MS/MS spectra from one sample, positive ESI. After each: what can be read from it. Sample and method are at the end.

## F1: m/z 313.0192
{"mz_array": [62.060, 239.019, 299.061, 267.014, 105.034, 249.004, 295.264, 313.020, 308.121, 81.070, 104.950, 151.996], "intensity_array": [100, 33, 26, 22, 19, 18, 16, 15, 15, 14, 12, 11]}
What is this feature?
Tentative composition C23H6P+. Possibly formed in the source. The spectrum may be mixed. Eluted at 4.8 min. Energy setting: 23.

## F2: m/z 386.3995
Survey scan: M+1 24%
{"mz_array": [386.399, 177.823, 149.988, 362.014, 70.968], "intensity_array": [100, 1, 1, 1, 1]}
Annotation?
Tentative composition C24H52NO2+. Eluted at 5.1 min. Energy setting: 23.

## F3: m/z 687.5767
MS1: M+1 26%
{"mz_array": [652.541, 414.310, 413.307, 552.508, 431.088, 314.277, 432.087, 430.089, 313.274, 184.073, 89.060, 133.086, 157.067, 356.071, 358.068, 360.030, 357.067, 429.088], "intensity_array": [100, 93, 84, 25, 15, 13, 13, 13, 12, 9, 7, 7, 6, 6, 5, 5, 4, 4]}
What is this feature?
Neutral losses: H2O + NH3 to 652.541. Eluted at 5.2 min. Energy setting: 23.

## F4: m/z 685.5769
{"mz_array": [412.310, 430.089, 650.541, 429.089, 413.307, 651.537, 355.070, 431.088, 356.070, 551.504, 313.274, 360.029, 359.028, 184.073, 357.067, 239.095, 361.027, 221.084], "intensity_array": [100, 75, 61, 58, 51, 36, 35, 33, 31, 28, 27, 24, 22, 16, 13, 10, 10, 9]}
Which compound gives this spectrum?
Neutral losses: H2O + NH3 to 650.541. The spectrum may be mixed. Eluted at 5.2 min. Energy setting: 23.

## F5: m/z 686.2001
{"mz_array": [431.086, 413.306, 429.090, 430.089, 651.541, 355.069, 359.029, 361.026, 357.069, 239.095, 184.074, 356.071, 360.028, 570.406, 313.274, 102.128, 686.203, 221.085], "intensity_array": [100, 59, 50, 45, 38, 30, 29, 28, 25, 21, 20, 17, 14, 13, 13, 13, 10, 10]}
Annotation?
No annotation. The spectrum may be mixed. Eluted at 5.3 min. Energy setting: 23.

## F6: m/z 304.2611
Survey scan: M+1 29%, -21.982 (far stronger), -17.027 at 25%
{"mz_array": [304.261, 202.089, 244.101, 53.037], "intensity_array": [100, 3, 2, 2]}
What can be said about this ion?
The ion is C18H35NNaO+. Another ion of the same compound would help confirm this. Eluted at 5.3 min. Energy setting: 23.

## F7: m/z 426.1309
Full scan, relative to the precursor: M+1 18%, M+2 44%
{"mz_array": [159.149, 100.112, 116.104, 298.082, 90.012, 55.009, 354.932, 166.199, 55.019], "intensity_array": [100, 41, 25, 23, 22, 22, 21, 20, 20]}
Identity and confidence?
Unknown. Eluted at 5.4 min. Energy setting: 23.

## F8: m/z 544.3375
{"mz_array": [184.073, 104.107, 501.295, 544.340, 526.410, 164.008, 105.110, 185.077, 381.335, 120.966, 525.406, 527.907, 97.085, 530.014, 191.967, 397.443], "intensity_array": [100, 93, 89, 77, 47, 35, 17, 17, 17, 8, 7, 6, 6, 6, 6, 5], "assignment": ["", "C5H14NO+", "C24H47NaO7P+ (loss of C2H5N)", "precursor", "", "C2H8NNaO4P+", "", "", "C24H45O3+", "", "", "", "", "", "C2H4NNaO6P+", ""]}
Identity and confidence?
Tentative composition C26H52NNaO7P+. (p = 0.79) The spectrum may be mixed. Eluted at 5.4 min. Energy setting: 23.

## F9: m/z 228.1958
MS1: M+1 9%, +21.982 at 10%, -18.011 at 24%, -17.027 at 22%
{"mz_array": [228.196, 211.189, 210.185, 175.148, 211.169, 158.146, 71.931, 84.887], "intensity_array": [100, 62, 50, 46, 22, 20, 17, 15], "assignment": ["precursor", "", "C13H24NO+ (loss of H2O)", "C13H19+ (loss of 2 H2O + NH3)", "C13H23O2+ (loss of NH3)", "", "", ""]}
What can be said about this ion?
The ion is C13H26NO2+. (p = 0.92). Eluted at 5.4 min. Energy setting: 23.

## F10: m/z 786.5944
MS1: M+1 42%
{"mz_array": [311.294, 133.086, 89.060, 786.594, 177.112, 184.073, 769.569, 443.375, 688.391, 528.528, 291.195, 441.006, 389.880, 250.772, 174.890, 91.122, 355.326, 170.204], "intensity_array": [100, 11, 9, 8, 5, 4, 4, 3, 3, 2, 2, 2, 2, 2, 2, 2, 2, 2], "assignment": ["C20H39O2+", "C6H13O3+", "C4H9O2+", "precursor", "C8H17O4+", "", "", "", "", "", "", "", "", "", "", "", "", ""]}
What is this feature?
[M+NH4]+ of C40H80O13; a weak lead is CCCCCCCCCCCCCCCCCC(=O)OCCOCCOCCOCCOCCOCCOCCOCCOCCOCCOCCO or something close to it. (p = 0.65). Eluted at 5.5 min. Energy setting: 23.
Candidates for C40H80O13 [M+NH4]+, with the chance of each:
CCCCCCCCCCCCCCCCCC(=O)OCCOCCOCCOCCOCCOCCOCCOCCOCCOCCOCCO, p=65%
not listed, p=35%

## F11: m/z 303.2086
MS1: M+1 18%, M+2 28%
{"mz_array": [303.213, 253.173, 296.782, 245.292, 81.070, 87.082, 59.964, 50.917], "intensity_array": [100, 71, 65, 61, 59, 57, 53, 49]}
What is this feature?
The ion is C18H32KO+. Another ion of the same compound would help confirm this. Eluted at 5.5 min. Energy setting: 23.

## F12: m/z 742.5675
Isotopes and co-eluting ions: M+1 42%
{"mz_array": [311.294, 184.073, 133.086, 89.060, 725.544, 742.572, 177.112, 355.320, 443.375, 221.138, 309.281, 147.983, 312.298], "intensity_array": [100, 10, 10, 8, 7, 6, 6, 4, 2, 2, 2, 2, 2], "assignment": ["C20H39O2+", "C9H12O4+•", "C6H13O3+", "C4H9O2+", "", "precursor", "C8H17O4+", "C22H43O3+", "", "", "", "", ""]}
What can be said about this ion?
[M+NH4]+ of C38H76O12; a weak lead is CCCCCCCCCCCCCCCCCC(=O)OCCOCCOCCOCCOCCOCCOCCOCCOCCOCCO or something close to it. (p = 0.67). Eluted at 5.5 min. Energy setting: 23.
Candidates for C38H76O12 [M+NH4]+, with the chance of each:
CCCCCCCCCCCCCCCCCC(=O)OCCOCCOCCOCCOCCOCCOCCOCCOCCOCCO, p=67%
not listed, p=33%

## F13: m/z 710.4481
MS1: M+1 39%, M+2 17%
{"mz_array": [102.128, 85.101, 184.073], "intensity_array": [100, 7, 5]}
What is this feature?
Tentative formulas, best first: C38H64NO11+ 0.71. Under C38H64NO11+: main product ions: 102.128 C6H16N+, 85.101 C6H13+. Eluted at 5.5 min. Energy setting: 23.

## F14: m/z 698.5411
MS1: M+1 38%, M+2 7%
{"mz_array": [311.294, 133.086, 681.514, 177.112, 698.539, 295.104, 89.060, 88.112, 369.122, 184.073, 221.085, 239.095, 443.372, 355.320], "intensity_array": [100, 9, 7, 6, 5, 5, 5, 5, 4, 3, 3, 3, 3, 2], "assignment": ["C20H39O2+", "C6H13O3+", "C36H73O11+ (loss of NH3)", "C8H17O4+", "precursor", "", "C4H9O2+", "", "", "", "", "", "", ""]}
Identity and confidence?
[M+NH4]+ of C36H72O11; a weak lead is CCCCCCCCCCCCCCCCCC(=O)OCCOCCOCCOCCOCCOCCOCCOCCOCCO or something close to it. (p = 0.70). Eluted at 5.5 min. Energy setting: 23.
Candidates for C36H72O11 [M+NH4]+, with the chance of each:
CCCCCCCCCCCCCCCCCC(=O)OCCOCCOCCOCCOCCOCCOCCOCCOCCO, p=70%
not listed, p=30%

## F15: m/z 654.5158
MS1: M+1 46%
{"mz_array": [311.295, 637.490, 89.060, 133.086, 654.517, 177.112, 580.220, 184.074], "intensity_array": [100, 6, 6, 6, 4, 4, 3, 3], "assignment": ["C20H39O2+", "C34H69O10+ (loss of NH3)", "", "", "precursor", "", "", ""]}
Best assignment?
Likely CCCCCCCCCCCCCCCCCC(=O)OCCOCCOCCOCCOCCOCCOCCOCCO or a close isomer (C34H68O10, [M+NH4]+). Class: Fatty Acyls. (p = 0.72). Eluted at 5.6 min. Energy setting: 23.
Candidates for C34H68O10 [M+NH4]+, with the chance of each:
CCCCCCCCCCCCCCCCCC(=O)OCCOCCOCCOCCOCCOCCOCCOCCO, p=72%
not listed, p=28%

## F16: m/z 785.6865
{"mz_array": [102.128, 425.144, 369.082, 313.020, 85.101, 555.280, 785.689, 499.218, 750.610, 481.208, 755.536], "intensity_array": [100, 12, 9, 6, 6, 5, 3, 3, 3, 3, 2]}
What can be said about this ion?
Unknown. Eluted at 5.7 min. Energy setting: 23.

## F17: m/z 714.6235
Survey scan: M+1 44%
{"mz_array": [679.587, 102.128, 697.600, 184.074, 413.327, 597.565, 680.593, 649.579, 202.089, 429.277, 80.953, 551.276, 441.339], "intensity_array": [100, 9, 6, 6, 5, 5, 5, 5, 3, 2, 2, 2, 2], "assignment": ["C42H79O6+ (loss of H2O + NH3)", "", "", "", "C24H45O5+", "", "", "", "", "", "", "", ""]}
What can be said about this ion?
Likely formula C42H80O7 ([M+NH4]+, ion C42H84NO7+). (p = 0.90). Eluted at 5.7 min. Energy setting: 23.

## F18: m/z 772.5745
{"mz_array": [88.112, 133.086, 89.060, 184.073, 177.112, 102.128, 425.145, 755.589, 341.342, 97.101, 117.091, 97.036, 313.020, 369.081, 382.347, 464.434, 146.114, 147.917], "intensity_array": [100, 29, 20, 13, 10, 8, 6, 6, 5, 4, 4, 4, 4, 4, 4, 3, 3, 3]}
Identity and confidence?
Not annotated. The spectrum may be mixed. Eluted at 5.7 min. Energy setting: 23.

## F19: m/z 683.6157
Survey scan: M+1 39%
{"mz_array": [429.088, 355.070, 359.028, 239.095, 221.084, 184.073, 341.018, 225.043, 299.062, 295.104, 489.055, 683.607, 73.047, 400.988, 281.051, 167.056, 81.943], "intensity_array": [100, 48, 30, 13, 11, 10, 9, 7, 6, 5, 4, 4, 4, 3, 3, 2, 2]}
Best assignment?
Likely siloxane background ion. (p = 0.95). Eluted at 5.8 min. Energy setting: 23.

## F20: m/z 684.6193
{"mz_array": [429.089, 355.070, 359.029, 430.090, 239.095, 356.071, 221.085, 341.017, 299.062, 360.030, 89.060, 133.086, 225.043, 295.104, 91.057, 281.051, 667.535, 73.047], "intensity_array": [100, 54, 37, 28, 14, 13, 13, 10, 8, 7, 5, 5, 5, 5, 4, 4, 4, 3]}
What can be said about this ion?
Likely siloxane background ion. (p = 0.95) The spectrum may be mixed. Eluted at 5.8 min. Energy setting: 23.

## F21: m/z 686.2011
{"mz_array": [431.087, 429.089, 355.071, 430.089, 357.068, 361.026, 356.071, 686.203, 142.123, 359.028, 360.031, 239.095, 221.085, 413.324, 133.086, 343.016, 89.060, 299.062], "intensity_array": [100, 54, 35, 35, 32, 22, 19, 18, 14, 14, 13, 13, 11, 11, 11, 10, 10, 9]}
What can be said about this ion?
Unknown. The spectrum may be mixed. Eluted at 5.8 min. Energy setting: 23.

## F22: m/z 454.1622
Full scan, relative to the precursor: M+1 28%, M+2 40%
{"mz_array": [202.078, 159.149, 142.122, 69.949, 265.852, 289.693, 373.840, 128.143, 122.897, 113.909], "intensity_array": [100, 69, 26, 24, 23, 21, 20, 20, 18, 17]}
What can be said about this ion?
Unknown. Eluted at 5.8 min. Energy setting: 23.

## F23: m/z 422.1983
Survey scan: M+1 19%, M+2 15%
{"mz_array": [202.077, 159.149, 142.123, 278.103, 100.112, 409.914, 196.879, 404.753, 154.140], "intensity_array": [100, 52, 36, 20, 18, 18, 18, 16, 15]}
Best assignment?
Unassigned. Eluted at 5.8 min. Energy setting: 23.

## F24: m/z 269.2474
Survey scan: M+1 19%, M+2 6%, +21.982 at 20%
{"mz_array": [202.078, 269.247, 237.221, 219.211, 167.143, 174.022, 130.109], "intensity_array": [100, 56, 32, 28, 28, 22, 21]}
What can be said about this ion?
Neutral losses: CH4O to 237.221. Eluted at 5.9 min. Energy setting: 23.

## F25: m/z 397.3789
{"mz_array": [397.379, 103.087, 85.076, 86.060, 155.143, 127.112, 202.078, 81.070, 57.070, 337.358, 71.086, 95.085, 379.369, 247.855, 338.339, 212.776, 53.072, 155.054], "intensity_array": [100, 98, 70, 49, 48, 43, 41, 34, 26, 24, 12, 11, 11, 8, 8, 8, 8, 7], "assignment": ["precursor", "C4H11N2O+", "C4H9N2+", "C4H8NO+", "C10H19O+", "C8H15O+", "", "C6H9+", "C4H9+", "C22H45N2+ (loss of C2H4O2)", "C5H11+", "C7H11+", "", "", "", "", "", ""]}
What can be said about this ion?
[M+H]+ of C24H48N2O2; a weak lead is N-[4-(decanoylamino)butyl]decanamide, CCCCCCCCCC(=O)NCCCCNC(=O)CCCCCCCCC or something close to it. (p = 0.65) The spectrum may be mixed. Eluted at 5.9 min. Energy setting: 23.

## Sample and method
Species: Homo sapiens
Mass spectrometer: Thermo Orbitrap Exploris 240
Material: cultured fibroblast cells
Treatment: HCMV infection (TB40/E-GFP)
Strain: HFF-hTERT fibroblasts
Time: 72 hours post infection
Run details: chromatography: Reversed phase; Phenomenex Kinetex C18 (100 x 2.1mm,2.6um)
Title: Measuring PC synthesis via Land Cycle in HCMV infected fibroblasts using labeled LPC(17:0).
